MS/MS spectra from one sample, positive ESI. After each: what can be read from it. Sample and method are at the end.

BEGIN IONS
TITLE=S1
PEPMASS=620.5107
171.137 6 C10H19O2+
199.169 11 C12H23O2+
227.200 100 C14H27O2+
228.205 17
229.208 2
255.232 11 C16H31O2+
283.263 8 C18H35O2+
284.268 3
620.506 9 C34H70NO8+ precursor
END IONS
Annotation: Tentatively CCCCCCCCCCCCCCCC(=O)OCCOCCOCCOCCOCCOC(=O)CCCCCCC or a related isomer (C34H66O8, [M+NH4]+). Likely class: Fatty Acyls. Retention 8.6 min.
Structure candidates for C34H66O8 [M+NH4]+, most likely first: CCCCCCCCCCCC(=O)OCCOCCOCCOCCOCCOC(=O)CCCCCCCCCCC, p=0.30; CCCCCCCCCCCCCCCC(=O)OCCOCCOCCOCCOCCOC(=O)CCCCCCC, p=0.30; CCCCCCCCCCCCCCCC(=O)OCCOCCOCCOCCOCCOC(=O)C(CC)CCCC, p=0.04; something else, p=0.36

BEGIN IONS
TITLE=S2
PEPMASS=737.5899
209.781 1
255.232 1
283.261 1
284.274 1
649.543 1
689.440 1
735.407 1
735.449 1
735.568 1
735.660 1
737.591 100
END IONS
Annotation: Tentative composition C44H81O8+. A better scan would help confirm this. Retention 9.5 min.

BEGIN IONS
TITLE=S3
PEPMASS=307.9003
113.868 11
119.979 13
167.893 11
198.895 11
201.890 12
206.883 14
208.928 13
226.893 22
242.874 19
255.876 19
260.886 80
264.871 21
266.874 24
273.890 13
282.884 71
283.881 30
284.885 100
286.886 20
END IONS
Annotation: Reads as inorganic or metal-containing ion. Retention 10.2 min.

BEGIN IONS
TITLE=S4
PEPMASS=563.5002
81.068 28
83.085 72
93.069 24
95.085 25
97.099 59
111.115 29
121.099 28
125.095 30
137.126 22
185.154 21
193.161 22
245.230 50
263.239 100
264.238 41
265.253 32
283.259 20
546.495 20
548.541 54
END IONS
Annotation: Tentative composition C34H68NaO4+. Retention 9.7 min.

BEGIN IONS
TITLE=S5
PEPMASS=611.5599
83.086 8 C6H11+
95.087 7
97.099 11
121.101 13 C9H13+
135.117 14 C10H15+
151.147 6 C11H19+
153.125 7
181.161 10
213.184 6 C13H25O2+
247.240 13 C18H31+
248.242 7
265.251 46 C18H33O+
266.257 11
283.262 48 C18H35O2+
284.272 9
311.293 100 C20H39O2+
312.294 17
608.492 7
END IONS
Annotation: Tentative composition C38H75O5+. Retention 10.0 min.

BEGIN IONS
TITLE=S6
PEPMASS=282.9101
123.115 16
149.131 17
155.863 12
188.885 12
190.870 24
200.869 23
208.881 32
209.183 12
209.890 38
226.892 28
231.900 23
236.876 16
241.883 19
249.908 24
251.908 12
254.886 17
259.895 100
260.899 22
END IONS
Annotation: Reads as inorganic or metal-containing ion. Retention 10.1 min.

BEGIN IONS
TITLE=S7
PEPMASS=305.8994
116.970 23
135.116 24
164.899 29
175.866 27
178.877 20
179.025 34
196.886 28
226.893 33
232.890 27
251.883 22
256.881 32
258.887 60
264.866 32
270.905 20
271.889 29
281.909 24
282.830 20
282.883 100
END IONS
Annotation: Reads as inorganic or metal-containing ion. Retention 10.2 min.

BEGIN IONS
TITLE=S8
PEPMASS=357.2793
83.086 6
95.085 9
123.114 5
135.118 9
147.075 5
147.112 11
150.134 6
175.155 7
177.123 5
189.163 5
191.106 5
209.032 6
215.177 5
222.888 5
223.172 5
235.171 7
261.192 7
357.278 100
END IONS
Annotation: Tentative composition C24H37O2+. A better scan would help confirm this. Retention 9.7 min.

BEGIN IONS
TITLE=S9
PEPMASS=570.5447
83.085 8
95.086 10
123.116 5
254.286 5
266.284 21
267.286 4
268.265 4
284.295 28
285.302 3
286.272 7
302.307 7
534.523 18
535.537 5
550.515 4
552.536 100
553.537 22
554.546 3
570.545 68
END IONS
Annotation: Tentative composition C35H72NO4+. This ion alone may not settle the call. Retention 9.1 min.

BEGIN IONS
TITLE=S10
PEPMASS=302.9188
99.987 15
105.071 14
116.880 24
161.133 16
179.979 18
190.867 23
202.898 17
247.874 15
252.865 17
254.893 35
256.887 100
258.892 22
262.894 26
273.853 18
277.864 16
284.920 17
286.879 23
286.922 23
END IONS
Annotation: Reads as inorganic or metal-containing ion. Retention 10.2 min.

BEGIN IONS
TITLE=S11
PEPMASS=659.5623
95.087 21
109.101 27 C8H13+
111.116 13 C8H15+
119.085 16 C9H11+
121.101 14 C9H13+
135.118 39
147.119 14
149.132 21 C11H17+
161.131 15
163.147 22 C12H19+
189.163 20 C14H21+
235.165 15
247.238 23
249.180 17
265.252 38 C18H33O+
283.263 61 C18H35O2+
341.283 35 C24H37O+
359.293 100 C24H39O2+
END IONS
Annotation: C42H75O5+; most likely C42H74O5 as [M+H]+. No structure assigned. Retention 9.2 min.

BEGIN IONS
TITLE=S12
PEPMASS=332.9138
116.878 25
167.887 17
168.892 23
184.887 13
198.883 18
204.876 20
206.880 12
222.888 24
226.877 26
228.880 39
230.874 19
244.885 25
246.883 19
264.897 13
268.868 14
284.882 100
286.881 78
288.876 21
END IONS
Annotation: Reads as inorganic or metal-containing ion. Retention 10.2 min.

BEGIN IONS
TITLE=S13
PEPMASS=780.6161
171.138 11 C10H19O2+
172.141 2
199.170 6
227.200 100 C14H27O2+
228.203 16
255.233 7
256.236 2
283.263 12
284.268 3
780.622 30 C42H86NO11+ precursor
END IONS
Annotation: Tentative composition C42H86NO11+. A better scan would help confirm this. Retention 8.4 min.
Structure candidates for C42H82O11 [M+NH4]+, most likely first: CCCCCCCCCCCCCC(=O)OCCOCCOCCOCCOCCOCCOCCOCCOC(=O)CCCCCCCCCCC (in silico), p=0.12; something else, p=0.88

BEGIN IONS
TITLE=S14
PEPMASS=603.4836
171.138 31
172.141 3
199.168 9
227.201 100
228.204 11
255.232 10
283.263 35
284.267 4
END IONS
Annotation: The ion is C34H67O8+. This ion alone may not settle the call. Retention 8.6 min.

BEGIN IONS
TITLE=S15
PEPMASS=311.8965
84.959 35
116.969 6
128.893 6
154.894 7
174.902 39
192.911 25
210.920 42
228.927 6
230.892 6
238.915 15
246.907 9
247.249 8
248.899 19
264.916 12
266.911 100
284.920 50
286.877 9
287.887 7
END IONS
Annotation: Reads as inorganic or metal-containing ion. Retention 10.2 min.

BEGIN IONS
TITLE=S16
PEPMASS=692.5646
171.138 15 C10H19O2+
199.169 6 C12H23O2+
227.200 100 C14H27O2+
228.204 12
255.232 6 C16H31O2+
283.263 16
284.266 2
692.566 36 C38H78NO9+ precursor
END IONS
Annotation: Tentative composition C38H78NO9+. A better scan would help confirm this. Retention 8.5 min.
Structure candidates for C38H74O9 [M+NH4]+, most likely first: CCCCCCCCCCCCCC(=O)OCCOCCOCCOCCOCCOCCOC(=O)CCCCCCCCCCC (in silico), p=0.12; something else, p=0.88

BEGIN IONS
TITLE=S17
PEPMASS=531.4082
77.006 5 C2H5OS+
85.100 13
97.101 7 C7H13+
105.000 100 C3H5O2S+
106.004 6
111.115 10
123.010 25 C3H7O3S+
125.134 5
159.011 5 C6H7O3S+
160.074 7
161.080 5 C7H13O4+
169.196 7
273.193 9
291.201 8
345.210 26
346.215 5
528.461 4
531.411 23 C30H59O5S+ precursor
END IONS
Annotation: Tentatively CCCCCCCCCCCCOC(=O)CCSCCC(=O)OCCCCCCC(O)CCCCC or a related isomer (C30H58O5S, [M+H]+). A better scan would help confirm this. Retention 8.7 min.
Structure candidates for C30H58O5S [M+H]+, most likely first: Didodecyl 3,3'-sulphinylbispropionate, CCCCCCCCCCCCOC(=O)CC[S+]([O-])CCC(=O)OCCCCCCCCCCCC, p=0.19; CCCCCCCCCCCCOC(=O)CCSCCC(=O)OCCCCCCC(O)CCCCC, p=0.11; something else, p=0.70

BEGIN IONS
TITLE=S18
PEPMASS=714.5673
158.079 7
159.116 5 C12H15+
161.133 4 C12H17+
173.132 5 C13H17+
203.107 5 C13H15O2+
215.178 10 C16H23+
257.194 5
273.126 4 C20H17O+
283.262 6 C18H35O2+
288.151 8
289.152 5
321.257 13 C24H33+
339.266 11 C24H35O+
414.299 100 C26H40NO3+
415.303 30
449.204 9
711.532 17
712.533 6
END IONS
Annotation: C44H76NO6+; most likely C44H75NO6 as [M+H]+. No structure assigned. Retention 9.2 min.

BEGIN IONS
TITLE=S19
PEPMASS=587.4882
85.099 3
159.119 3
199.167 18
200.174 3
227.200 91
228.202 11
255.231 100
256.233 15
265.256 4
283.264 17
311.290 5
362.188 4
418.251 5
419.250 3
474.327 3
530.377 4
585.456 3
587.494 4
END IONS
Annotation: Candidate ion formulas, none certain: C34H67O7+ 0.25. Retention 9.2 min.

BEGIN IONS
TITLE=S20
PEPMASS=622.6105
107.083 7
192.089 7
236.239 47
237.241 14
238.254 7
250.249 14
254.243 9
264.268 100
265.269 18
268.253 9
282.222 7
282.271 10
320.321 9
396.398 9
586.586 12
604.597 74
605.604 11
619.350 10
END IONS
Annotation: Mass differences fit H2O to 604.597, 2 H2O to 586.586. Retention 9.6 min.

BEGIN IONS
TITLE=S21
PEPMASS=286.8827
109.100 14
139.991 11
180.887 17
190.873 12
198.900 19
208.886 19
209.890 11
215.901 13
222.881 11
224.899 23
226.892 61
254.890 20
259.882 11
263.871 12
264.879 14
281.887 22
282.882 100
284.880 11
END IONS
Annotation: Reads as inorganic or metal-containing ion. Retention 10.2 min.

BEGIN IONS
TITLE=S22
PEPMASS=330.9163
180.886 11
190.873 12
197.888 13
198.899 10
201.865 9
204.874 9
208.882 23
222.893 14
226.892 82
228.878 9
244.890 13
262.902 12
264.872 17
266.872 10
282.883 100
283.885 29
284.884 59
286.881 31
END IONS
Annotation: Reads as inorganic or metal-containing ion. Retention 10.2 min.

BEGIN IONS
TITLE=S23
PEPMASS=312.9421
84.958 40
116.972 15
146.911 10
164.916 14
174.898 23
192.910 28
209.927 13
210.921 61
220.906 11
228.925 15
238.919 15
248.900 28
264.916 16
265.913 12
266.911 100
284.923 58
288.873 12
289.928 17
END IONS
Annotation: Reads as inorganic or metal-containing ion. Retention 10.2 min.

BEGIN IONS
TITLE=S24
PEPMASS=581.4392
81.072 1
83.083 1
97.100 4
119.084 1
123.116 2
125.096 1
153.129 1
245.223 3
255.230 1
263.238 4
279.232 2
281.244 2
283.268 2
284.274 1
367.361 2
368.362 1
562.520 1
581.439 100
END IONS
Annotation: Low-mass fragments fit 125.096 C8H13O+, 123.116 C9H15+, 97.100 C7H13+. Retention 8.7 min.

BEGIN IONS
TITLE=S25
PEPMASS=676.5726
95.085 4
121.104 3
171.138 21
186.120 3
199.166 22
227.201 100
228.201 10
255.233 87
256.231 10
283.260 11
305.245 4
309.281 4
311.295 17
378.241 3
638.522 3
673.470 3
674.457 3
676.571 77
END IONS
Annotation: The ion is C38H78NO8+. A better scan would help confirm this. Retention 9.1 min.

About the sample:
Organism: Homo sapiens
Acquired on: maXis
Material: feces (swab extract)
Extract: 90% ethanol
Dataset: AMG 500 09202016
MassIVE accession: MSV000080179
